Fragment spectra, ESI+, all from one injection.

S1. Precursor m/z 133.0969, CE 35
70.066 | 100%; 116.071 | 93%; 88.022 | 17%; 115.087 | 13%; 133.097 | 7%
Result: [M+H]+ of C5H12N2O2, probably Ornithine, NCCCC(N)C(=O)O. Likely class: Carboxylic acids and derivatives. Eluted at 710 s.
Chance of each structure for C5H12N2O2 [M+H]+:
Ornithine, NCCCC(N)C(=O)O (82%)
not listed (18%)
Annotated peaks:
70.066: C4H8N+ (loss of CH5NO2)
115.087: C5H11N2O+ (loss of H2O)
116.071: C5H10NO2+ (loss of NH3)
133.097: precursor

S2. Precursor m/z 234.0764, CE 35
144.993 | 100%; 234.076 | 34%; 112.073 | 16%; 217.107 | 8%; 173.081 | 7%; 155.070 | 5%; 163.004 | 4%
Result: Tentatively C[N+](C)(CCO)CCCS(=O)(=O)[O-] (C7H17NO4S, [M+Na]+). Likely class: Organic sulfonic acids and derivatives. This scan alone may not settle the call. Eluted at 710 s.
Chance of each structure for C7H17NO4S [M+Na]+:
C[N+](C)(CCO)CCCS(=O)(=O)[O-] (54%)
not listed (46%)
Annotated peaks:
112.073: C4H11NNaO+
144.993: C3H6NaO3S+ (loss of C4H11NO)
163.004: C3H8NaO4S+ (loss of C4H9N)
234.076: precursor

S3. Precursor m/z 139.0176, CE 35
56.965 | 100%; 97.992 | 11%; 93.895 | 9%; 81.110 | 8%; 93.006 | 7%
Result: Reads as calcium adduct ion (CaC4H7N2O+). This scan alone may not settle the call. Eluted at 710 s.

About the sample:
Species: Mus musculus
MS platform: Thermo Q Exactive Orbitrap
Time: embryonic day 15
Health: normal pregnancy (euglycemic)
Material: fetal brain
Genotype: wild type dam
Treatment: 13C-glucose infusion of dam for 3 hours
Sample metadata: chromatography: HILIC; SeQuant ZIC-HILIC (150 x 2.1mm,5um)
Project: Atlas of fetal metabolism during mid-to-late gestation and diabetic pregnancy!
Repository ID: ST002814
